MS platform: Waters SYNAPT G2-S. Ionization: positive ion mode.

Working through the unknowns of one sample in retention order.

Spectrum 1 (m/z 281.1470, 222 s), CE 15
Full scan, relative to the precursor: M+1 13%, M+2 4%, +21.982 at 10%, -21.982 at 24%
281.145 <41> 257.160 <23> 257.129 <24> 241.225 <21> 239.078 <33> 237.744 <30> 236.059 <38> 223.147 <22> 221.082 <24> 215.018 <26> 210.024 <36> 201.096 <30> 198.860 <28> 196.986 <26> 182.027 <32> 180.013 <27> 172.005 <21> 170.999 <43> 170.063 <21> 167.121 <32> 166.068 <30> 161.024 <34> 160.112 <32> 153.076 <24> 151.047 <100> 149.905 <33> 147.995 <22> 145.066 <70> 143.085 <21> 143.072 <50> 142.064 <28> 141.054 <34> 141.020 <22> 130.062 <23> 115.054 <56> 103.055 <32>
Ion formula probably C12H22N2NaO4+. Another ion of the same compound would help confirm this. Some main peaks are unassigned, so the spectrum may be mixed.

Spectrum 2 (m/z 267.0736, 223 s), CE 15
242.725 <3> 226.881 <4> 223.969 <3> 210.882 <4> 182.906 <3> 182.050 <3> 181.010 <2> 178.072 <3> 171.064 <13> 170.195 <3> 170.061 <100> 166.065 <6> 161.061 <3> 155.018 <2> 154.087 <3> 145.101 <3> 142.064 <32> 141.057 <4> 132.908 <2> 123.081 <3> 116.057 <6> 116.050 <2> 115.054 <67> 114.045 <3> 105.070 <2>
Ion formula probably C13H12N2NaO3+. Confidence 0.78. The spectrum may be mixed.
Peak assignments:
115.054 C9H7+
142.064 C8H9NNa+
166.065 C12H8N+
170.061 C11H8NO+ (C2H4NNaO2 lost)
Chance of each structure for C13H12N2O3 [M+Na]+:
2-[3-(1H-indol-2-yl)prop-2-enoylamino]acetic acid, O=C(O)CNC(=O)C=Cc1cc2ccccc2[nH]1 (0.15)
Indolyl-3-acryloylglycine, O=C(O)CNC(=O)C=Cc1c[nH]c2ccccc12 (0.05)
not listed (0.80)

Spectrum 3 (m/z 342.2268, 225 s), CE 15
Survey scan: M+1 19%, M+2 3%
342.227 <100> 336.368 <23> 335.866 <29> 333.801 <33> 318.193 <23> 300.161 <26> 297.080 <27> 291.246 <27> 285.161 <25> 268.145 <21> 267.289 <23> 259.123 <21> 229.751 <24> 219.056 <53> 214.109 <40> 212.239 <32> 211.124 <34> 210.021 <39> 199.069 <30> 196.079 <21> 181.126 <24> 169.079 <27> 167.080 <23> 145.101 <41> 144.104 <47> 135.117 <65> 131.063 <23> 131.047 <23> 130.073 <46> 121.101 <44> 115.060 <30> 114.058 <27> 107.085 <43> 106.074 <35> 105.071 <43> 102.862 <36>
Ion formula probably C18H32NO5+. A better scan would help confirm this. Some main peaks are unassigned, so the spectrum may be mixed.

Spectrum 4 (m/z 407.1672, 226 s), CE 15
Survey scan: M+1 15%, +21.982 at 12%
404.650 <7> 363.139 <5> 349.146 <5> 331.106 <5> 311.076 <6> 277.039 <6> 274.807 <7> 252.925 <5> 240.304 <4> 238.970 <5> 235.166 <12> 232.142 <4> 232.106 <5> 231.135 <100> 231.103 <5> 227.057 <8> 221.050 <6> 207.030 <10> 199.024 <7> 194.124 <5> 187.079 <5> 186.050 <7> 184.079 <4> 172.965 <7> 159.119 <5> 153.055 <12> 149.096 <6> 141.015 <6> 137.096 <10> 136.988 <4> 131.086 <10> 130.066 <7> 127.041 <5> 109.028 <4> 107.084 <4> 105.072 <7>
Ion formula probably C19H28NaO8+. The call may need more than this one scan. Confidence 0.80.
Peak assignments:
109.028 C6H5O2+
131.086 C10H11+
137.096 C9H13O+
141.015 C4H6NaO4+
149.096 C10H13O+
153.055 C8H9O3+
199.024 C8H7O6+
207.030 C10H7O5+
231.103 C14H15O3+
231.135 C13H20NaO2+
235.166 C13H24NaO2+
363.139 C17H24NaO7+ (C2H4O lost)

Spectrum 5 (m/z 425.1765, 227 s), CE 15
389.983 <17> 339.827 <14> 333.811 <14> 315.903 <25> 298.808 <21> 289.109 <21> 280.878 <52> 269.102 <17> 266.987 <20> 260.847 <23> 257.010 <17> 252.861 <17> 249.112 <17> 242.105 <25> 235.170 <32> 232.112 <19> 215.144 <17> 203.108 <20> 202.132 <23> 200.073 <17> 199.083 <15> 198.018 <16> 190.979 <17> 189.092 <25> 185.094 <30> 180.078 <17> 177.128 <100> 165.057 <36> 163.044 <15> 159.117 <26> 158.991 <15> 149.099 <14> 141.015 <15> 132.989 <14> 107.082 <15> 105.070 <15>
By mass alone: 159.117 C12H15+, 105.070 C8H9+. The spectrum may be mixed.

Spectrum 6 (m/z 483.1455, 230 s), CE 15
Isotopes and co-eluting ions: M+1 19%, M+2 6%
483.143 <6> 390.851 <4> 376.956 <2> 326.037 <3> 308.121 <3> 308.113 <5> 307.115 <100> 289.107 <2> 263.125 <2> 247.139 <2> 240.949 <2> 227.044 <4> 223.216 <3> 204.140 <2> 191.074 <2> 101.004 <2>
Ion formula probably C20H28NaO12+. Confidence 0.76.
Peak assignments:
307.115 C14H20NaO6+
483.143 C20H28NaO12+ (precursor)

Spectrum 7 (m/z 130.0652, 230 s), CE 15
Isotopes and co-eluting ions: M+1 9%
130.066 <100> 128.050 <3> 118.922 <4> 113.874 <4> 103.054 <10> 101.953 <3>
The ion is C9H8N+.

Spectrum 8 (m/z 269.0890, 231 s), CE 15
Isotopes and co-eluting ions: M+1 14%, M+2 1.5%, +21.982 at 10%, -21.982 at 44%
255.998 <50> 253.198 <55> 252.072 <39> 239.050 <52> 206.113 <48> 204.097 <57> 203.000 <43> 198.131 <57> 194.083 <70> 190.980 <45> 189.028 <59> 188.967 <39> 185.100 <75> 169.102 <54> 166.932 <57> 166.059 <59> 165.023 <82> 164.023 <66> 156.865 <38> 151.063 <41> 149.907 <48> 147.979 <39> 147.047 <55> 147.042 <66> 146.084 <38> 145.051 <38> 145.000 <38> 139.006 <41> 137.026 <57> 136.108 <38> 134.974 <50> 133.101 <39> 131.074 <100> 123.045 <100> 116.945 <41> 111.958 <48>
Ion formula probably C13H14N2NaO3+. Another ion of the same compound would help confirm this. Some main peaks are unassigned, so the spectrum may be mixed.

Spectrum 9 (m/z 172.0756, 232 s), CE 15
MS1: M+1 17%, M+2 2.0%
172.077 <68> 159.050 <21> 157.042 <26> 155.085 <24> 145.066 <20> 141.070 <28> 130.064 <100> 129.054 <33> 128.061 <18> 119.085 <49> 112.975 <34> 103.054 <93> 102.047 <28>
Ion formula probably C11H10NO+. Confidence 0.64.
Peak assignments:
103.054 C8H7+ (C3H3NO lost)
130.064 C9H8N+ (C2H2O lost)
172.077 C11H10NO+ (precursor)
Chance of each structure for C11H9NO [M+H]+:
1,4-benzoxazonine, C1=Cc2ccccc2OC=CN=C1 (0.11)
1-(2-methylideneindol-3-yl)ethanone, C=C1N=c2ccccc2=C1C(C)=O (0.05)
3-methyl-4H-indeno[1,2-c][1,2]oxazole, Cc1onc2c1Cc1ccccc1-2 (0.03)
not listed (0.81)

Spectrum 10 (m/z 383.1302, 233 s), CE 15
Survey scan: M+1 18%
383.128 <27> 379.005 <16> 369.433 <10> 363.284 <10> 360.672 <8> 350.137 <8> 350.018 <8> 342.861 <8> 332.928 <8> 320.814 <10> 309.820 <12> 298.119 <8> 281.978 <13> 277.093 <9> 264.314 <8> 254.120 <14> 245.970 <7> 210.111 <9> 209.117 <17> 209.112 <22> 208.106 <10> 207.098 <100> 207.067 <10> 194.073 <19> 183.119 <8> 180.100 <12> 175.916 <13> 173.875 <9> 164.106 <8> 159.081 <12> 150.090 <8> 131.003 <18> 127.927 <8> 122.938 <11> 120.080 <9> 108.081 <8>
Likely formula C16H24O9 ([M+Na]+, ion C16H24NaO9+). A better scan would help confirm this. Confidence 0.71.
Peak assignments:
159.081 C11H11O+
207.067 C11H11O4+
207.098 C10H16NaO3+
277.093 C11H17O8+
383.128 C16H24NaO9+ (precursor)

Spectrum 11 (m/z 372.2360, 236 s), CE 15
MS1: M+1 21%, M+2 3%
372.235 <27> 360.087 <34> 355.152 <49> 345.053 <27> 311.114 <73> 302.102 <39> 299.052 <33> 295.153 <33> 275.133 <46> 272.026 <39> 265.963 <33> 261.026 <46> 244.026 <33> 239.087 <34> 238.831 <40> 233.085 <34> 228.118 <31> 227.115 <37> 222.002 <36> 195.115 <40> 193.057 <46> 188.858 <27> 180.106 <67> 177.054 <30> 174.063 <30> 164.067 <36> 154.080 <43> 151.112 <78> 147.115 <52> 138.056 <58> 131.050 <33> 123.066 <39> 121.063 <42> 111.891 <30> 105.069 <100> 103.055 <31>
Ion formula probably C19H34NO6+. Another ion of the same compound would help confirm this. Some main peaks are unassigned, so the spectrum may be mixed.

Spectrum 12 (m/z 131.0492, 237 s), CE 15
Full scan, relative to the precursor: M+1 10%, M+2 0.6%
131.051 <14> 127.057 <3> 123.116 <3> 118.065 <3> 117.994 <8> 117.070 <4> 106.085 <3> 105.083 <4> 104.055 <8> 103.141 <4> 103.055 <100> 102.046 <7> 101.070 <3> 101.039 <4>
The ion is C9H7O+. A better scan would help confirm this. Confidence 0.95.
Peak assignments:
103.055 C8H7+ (CO lost)
131.051 C9H7O+ (precursor)

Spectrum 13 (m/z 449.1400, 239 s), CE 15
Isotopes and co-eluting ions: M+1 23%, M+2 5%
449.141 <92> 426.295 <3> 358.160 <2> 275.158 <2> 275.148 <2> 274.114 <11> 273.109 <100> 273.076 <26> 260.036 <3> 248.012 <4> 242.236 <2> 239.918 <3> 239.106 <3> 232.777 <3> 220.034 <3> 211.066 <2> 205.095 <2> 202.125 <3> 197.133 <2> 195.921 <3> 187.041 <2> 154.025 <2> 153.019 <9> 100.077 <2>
Likely formula C20H26O10 ([M+Na]+, ion C20H26NaO10+). Confidence 0.75.
Peak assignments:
153.019 C7H5O4+
273.109 C14H18NaO4+
449.141 C20H26NaO10+ (precursor)

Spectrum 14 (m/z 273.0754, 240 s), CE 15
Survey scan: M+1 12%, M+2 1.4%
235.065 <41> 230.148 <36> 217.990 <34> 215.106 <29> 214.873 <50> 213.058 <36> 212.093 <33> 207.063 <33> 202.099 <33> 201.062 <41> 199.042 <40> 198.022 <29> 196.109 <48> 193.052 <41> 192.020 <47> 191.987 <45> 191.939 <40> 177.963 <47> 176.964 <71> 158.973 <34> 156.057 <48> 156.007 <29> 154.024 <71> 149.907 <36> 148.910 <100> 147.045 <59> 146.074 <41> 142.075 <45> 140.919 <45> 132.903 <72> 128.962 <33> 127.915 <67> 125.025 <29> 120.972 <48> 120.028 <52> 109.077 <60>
The ion is C15H13O5+. A better scan would help confirm this. Some main peaks are unassigned, so the spectrum may be mixed.

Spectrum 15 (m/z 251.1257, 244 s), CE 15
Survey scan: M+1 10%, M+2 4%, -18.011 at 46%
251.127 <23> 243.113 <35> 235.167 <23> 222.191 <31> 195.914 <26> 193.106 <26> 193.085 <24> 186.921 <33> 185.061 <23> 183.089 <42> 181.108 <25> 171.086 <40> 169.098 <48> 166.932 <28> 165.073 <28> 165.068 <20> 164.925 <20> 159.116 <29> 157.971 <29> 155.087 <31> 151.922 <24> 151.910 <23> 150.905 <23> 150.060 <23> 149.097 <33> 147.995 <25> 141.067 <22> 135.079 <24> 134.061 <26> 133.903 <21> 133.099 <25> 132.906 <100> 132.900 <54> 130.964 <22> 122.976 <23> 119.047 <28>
Ion formula probably C14H19O4+. Another ion of the same compound would help confirm this. Some main peaks are unassigned, so the spectrum may be mixed.

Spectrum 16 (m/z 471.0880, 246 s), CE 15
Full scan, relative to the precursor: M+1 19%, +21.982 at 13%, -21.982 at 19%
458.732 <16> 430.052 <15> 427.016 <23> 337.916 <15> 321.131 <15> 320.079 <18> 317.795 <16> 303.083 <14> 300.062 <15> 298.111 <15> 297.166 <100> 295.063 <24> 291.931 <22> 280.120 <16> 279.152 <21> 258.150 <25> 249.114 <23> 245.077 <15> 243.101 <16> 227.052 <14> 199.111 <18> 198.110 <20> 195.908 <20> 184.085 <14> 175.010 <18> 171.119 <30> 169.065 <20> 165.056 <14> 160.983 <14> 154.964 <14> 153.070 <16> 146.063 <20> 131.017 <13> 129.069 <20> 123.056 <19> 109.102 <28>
Ion formula probably C21H20NaO11+. Another ion of the same compound would help confirm this. Some main peaks are unassigned, so the spectrum may be mixed.
